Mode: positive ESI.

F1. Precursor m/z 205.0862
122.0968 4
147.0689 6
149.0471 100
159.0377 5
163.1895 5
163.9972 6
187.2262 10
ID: Best ion formula, uncertain: C12H13O3+. A better scan would help confirm this. Some main peaks are unassigned, so the spectrum may be mixed. RT = 27.9 min

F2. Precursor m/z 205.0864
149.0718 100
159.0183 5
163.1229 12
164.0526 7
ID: Best ion formula, uncertain: C12H13O3+. A better scan would help confirm this. Some main peaks are unassigned, so the spectrum may be mixed. RT = 28.2 min

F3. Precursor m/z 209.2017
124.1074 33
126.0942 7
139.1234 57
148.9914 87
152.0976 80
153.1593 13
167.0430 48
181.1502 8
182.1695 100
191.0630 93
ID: The ion is C13H25N2+. A better scan would help confirm this. RT = 28.0 min

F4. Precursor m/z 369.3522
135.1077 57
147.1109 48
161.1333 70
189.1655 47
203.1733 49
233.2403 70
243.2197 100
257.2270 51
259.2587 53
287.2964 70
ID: Best ion formula, uncertain: C27H45+. A better scan would help confirm this. Some main peaks are unassigned, so the spectrum may be mixed. RT = 28.1 min

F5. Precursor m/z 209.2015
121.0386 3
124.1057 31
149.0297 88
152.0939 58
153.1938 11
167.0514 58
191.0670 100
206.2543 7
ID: The ion is C13H25N2+. A better scan would help confirm this. RT = 27.3 min

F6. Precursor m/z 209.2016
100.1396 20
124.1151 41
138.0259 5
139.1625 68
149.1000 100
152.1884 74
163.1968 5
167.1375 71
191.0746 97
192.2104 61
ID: The ion is C13H25N2+. A better scan would help confirm this. RT = 27.6 min

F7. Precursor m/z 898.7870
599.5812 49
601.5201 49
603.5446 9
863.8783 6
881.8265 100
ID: Best ion formula, uncertain: C57H104NO6+. Some main peaks are unassigned, so the spectrum may be mixed. RT = 27.2 min

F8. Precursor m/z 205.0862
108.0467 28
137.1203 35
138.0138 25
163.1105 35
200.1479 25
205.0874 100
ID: Best ion formula, uncertain: C12H13O3+. RT = 27.6 min

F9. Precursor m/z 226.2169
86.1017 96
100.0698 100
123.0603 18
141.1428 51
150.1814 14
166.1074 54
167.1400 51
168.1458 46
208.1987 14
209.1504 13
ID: Best ion formula, uncertain: C14H28NO+. A better scan would help confirm this. Some main peaks are unassigned, so the spectrum may be mixed. RT = 27.4 min

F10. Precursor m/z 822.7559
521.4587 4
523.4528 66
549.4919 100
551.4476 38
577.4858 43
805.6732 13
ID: Best ion formula, uncertain: C51H100NO6+. Some main peaks are unassigned, so the spectrum may be mixed. RT = 27.6 min

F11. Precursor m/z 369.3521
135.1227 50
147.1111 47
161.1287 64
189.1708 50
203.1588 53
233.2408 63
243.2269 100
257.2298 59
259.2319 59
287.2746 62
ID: Best ion formula, uncertain: C27H45+. A better scan would help confirm this. Some main peaks are unassigned, so the spectrum may be mixed. RT = 27.9 min

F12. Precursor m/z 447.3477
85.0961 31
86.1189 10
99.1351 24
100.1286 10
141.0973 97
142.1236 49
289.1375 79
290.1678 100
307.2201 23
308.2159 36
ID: Best ion formula, uncertain: C28H47O4+. A better scan would help confirm this. Some main peaks are unassigned, so the spectrum may be mixed. RT = 27.6 min

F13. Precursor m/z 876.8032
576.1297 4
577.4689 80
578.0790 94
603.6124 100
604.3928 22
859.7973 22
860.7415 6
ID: Best ion formula, uncertain: C55H106NO6+. RT = 28.0 min

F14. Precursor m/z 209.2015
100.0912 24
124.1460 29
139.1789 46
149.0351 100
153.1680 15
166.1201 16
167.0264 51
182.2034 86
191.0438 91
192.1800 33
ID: The ion is C13H25N2+. A better scan would help confirm this. RT = 27.5 min

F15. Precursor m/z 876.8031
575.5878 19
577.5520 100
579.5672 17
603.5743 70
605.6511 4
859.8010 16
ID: Best ion formula, uncertain: C55H106NO6+. RT = 28.1 min

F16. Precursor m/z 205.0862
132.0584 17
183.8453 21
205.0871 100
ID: Best ion formula, uncertain: C12H13O3+. A better scan would help confirm this. RT = 27.9 min

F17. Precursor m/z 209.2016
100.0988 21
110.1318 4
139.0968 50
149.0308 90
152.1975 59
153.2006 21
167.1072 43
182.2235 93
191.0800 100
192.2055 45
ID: The ion is C13H25N2+. A better scan would help confirm this. Some main peaks are unassigned, so the spectrum may be mixed. RT = 27.2 min

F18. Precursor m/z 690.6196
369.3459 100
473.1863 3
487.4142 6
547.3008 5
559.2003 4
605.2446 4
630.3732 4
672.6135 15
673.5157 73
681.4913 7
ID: Best ion formula, uncertain: C47H80NO2+. Some main peaks are unassigned, so the spectrum may be mixed. RT = 28.1 min

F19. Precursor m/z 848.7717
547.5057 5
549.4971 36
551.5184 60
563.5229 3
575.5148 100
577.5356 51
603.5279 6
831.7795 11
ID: The ion is C53H102NO6+. RT = 27.7 min

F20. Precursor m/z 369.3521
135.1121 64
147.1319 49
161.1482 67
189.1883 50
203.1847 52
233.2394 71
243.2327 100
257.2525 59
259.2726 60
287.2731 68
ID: Best ion formula, uncertain: C27H45+. A better scan would help confirm this. Some main peaks are unassigned, so the spectrum may be mixed. RT = 27.5 min

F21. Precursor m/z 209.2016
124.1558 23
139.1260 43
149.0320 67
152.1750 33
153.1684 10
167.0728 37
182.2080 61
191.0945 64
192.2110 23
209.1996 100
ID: The ion is C13H25N2+. A better scan would help confirm this. RT = 27.8 min

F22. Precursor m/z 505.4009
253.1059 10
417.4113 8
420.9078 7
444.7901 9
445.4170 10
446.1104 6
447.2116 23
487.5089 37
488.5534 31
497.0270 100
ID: Best ion formula, uncertain: C30H53N2O4+. A better scan would help confirm this. Some main peaks are unassigned, so the spectrum may be mixed. RT = 28.3 min

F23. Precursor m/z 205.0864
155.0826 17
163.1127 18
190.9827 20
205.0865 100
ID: Best ion formula, uncertain: C12H13O3+. A better scan would help confirm this. RT = 28.2 min

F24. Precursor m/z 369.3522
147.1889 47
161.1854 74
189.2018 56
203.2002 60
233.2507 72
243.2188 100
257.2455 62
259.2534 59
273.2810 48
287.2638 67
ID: The ion is C27H45+. A better scan would help confirm this. Some main peaks are unassigned, so the spectrum may be mixed. RT = 28.2 min

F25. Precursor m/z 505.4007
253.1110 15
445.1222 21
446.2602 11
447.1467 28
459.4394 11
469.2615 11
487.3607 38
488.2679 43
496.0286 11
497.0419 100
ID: Best ion formula, uncertain: C30H53N2O4+. A better scan would help confirm this. RT = 27.9 min

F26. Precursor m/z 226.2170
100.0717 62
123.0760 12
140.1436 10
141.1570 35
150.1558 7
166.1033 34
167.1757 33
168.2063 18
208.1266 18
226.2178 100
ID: Best ion formula, uncertain: C14H28NO+. A better scan would help confirm this. Some main peaks are unassigned, so the spectrum may be mixed. RT = 28.1 min

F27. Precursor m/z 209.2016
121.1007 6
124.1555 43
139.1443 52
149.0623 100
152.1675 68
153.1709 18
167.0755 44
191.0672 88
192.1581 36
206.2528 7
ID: The ion is C13H25N2+. A better scan would help confirm this. RT = 28.1 min

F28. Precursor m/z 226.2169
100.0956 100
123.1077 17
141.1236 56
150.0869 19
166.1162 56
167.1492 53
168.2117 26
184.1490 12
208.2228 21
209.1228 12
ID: Best ion formula, uncertain: C14H28NO+. A better scan would help confirm this. Some main peaks are unassigned, so the spectrum may be mixed. RT = 28.3 min

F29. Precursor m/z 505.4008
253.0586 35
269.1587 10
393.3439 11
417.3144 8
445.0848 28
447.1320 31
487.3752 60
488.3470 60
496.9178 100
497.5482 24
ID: Best ion formula, uncertain: C30H53N2O4+. A better scan would help confirm this. RT = 27.7 min

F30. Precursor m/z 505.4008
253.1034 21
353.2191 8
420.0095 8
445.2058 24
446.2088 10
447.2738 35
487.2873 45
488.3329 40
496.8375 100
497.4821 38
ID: Best ion formula, uncertain: C30H53N2O4+. A better scan would help confirm this. Some main peaks are unassigned, so the spectrum may be mixed. RT = 28.1 min

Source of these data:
Mass spectrometer: LTQ Velos ETD
Preparation in this study: Modified Folch (MPLEx) extraction of 200 µL CSF; lipids reconstituted in methanol, CSH C18 UPLC, Velos-ETD Orbitrap, positive mode, HCD and CID fragmentation.
Run type: pooled QC
Method: lipidomics LC-MS/MS positive mode
Dataset: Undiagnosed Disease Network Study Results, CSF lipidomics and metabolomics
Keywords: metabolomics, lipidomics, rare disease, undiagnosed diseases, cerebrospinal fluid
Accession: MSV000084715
